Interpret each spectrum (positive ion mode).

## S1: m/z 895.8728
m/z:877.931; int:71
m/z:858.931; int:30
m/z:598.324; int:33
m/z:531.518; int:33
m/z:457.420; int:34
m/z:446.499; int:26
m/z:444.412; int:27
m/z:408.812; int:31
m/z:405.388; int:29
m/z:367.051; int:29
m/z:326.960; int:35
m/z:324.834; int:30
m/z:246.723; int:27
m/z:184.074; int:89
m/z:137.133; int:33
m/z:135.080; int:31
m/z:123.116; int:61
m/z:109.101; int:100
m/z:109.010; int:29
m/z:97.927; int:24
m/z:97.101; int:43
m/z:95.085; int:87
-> Fragments with one fitting formula: 137.133 C10H17+, 123.116 C9H15+, 109.101 C8H13+, 97.101 C7H13+, 95.085 C7H11+. Elutes at 4425 s.

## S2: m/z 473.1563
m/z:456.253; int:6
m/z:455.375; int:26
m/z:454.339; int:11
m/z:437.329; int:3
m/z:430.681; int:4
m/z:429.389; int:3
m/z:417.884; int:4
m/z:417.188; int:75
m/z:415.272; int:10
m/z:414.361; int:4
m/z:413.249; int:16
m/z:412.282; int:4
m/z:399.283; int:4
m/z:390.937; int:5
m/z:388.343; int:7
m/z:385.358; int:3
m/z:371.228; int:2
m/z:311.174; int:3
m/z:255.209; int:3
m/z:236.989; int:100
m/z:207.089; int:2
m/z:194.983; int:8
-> No annotation. Elutes at 4651 s.

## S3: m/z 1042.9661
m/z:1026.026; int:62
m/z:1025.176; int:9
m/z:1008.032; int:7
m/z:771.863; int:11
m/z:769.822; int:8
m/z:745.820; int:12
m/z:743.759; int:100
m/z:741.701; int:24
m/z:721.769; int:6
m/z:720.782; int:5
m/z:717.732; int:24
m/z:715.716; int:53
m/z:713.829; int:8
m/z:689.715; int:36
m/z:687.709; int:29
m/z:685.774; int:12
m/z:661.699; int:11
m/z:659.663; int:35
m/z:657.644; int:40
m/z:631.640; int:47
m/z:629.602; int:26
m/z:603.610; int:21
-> Best ion formula, uncertain: C67H128NO6+. Confidence 0.64. Elutes at 4458 s.
Fragment ions: m/z 603.610 C41H79O2+ | m/z 631.640 C43H83O2+ | m/z 657.644 C44H83NO2+• | m/z 689.715 C47H93O2+ | m/z 741.701 C49H91NO3+• | m/z 743.759 C51H99O2+ | m/z 771.863 C55H111+

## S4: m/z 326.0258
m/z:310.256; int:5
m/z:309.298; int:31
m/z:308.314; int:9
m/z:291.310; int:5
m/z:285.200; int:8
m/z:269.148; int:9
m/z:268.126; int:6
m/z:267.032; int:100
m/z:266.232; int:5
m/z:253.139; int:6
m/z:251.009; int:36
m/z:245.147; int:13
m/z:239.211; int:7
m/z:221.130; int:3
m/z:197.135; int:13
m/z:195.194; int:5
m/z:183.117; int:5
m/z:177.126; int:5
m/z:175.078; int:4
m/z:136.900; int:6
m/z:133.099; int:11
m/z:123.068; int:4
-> Best ion formula, uncertain: C14H14Cl2N3S+. Elutes at 4926 s.

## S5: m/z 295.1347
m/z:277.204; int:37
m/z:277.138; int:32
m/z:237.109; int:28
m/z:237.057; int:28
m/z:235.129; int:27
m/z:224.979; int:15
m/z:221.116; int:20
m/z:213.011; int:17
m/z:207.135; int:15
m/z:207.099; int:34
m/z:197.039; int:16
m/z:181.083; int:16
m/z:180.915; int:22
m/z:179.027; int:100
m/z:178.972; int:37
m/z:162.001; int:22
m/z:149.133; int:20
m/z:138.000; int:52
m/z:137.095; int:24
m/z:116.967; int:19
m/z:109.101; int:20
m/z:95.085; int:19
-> Fragments with one fitting formula: 149.133 C11H17+, 109.101 C8H13+, 95.085 C7H11+. Elutes at 4862 s.

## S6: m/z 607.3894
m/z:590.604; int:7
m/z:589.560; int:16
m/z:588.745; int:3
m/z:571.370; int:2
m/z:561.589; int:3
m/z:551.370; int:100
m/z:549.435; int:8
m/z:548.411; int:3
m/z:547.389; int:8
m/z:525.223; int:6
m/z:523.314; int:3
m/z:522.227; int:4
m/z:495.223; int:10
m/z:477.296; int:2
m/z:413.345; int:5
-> Best ion formula, uncertain: C38H56O4P+. This scan alone may not settle the call. Elutes at 5324 s.

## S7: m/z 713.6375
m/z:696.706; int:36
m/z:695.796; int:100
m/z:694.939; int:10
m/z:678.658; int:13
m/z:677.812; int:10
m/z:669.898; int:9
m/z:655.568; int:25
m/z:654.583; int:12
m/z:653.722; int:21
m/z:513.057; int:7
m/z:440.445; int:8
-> Best ion formula, uncertain: C45H86NaO4+. This ion alone may not settle the call. Elutes at 4115 s.

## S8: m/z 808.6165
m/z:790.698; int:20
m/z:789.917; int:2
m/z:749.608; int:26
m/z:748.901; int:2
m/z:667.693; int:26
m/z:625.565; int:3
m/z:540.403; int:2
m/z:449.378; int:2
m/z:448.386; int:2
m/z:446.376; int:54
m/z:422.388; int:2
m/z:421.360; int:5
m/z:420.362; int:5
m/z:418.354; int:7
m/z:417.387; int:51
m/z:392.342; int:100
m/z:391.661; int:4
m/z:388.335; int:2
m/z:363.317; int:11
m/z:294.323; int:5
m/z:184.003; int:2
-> Best ion formula, uncertain: C47H87NO7P+. Confidence 0.58. Elutes at 3737 s.
Fragment ions: m/z 420.362 C30H46N+ | m/z 446.376 C25H53NO3P+ | m/z 749.608 C45H84NO5P+•

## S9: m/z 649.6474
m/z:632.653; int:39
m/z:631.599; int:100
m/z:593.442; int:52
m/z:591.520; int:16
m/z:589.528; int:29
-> Likely inorganic or metal-containing ion. Confidence 0.65. Elutes at 4531 s.

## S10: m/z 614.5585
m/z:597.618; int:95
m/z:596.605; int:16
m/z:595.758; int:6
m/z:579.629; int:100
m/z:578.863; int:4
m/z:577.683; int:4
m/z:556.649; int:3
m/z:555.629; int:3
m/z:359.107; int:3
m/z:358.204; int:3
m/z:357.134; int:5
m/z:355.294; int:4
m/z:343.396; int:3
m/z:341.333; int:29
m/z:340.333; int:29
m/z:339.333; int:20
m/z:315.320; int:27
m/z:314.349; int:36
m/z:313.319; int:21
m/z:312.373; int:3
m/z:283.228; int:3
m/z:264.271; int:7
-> Likely inorganic or metal-containing ion. This scan alone may not settle the call. Confidence 0.78. Elutes at 3691 s.

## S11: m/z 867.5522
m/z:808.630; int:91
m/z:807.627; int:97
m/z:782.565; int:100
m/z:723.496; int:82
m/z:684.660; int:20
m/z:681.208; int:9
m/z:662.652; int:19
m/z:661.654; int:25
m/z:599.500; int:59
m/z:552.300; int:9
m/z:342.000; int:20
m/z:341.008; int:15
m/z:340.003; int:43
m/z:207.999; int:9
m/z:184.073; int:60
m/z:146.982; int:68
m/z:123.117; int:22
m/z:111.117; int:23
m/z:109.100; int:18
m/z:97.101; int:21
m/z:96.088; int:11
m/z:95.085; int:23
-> Fragments with one fitting formula: 123.117 C9H15+, 111.117 C8H15+, 109.100 C8H13+, 97.101 C7H13+, 95.085 C7H11+. Elutes at 4188 s.

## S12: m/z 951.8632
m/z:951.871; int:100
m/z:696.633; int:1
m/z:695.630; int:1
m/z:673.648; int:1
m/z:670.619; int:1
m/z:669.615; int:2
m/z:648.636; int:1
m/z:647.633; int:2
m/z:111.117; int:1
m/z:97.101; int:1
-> Best ion formula, uncertain: C61H116NaO5+. This ion alone may not settle the call. Confidence 0.52. Elutes at 4445 s.
Fragment ions: m/z 97.101 C7H13+ | m/z 111.117 C8H15+ | m/z 695.630 C45H84NaO3+ | m/z 951.871 C61H116NaO5+ (precursor)

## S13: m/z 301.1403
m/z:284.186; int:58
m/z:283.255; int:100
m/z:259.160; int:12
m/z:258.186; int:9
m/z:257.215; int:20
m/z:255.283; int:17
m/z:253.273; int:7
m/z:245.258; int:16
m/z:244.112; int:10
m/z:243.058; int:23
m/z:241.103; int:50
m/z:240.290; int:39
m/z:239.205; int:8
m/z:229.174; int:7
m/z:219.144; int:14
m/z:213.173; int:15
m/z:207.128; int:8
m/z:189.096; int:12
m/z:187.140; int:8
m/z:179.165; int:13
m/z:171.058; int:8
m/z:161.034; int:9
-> Best ion formula, uncertain: C16H22NaO4+. This ion alone may not settle the call. Some main peaks are unassigned, so the spectrum may be mixed. Elutes at 5169 s.

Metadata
Sample origin: Homo sapiens
Mass spectrometer: LTQ Orbitrap Velos
This injection: treatment: icMERS-CoV infection; method: lipidomics, positive mode; time: 0 hours; material: Calu-3 2B4 cells
Project: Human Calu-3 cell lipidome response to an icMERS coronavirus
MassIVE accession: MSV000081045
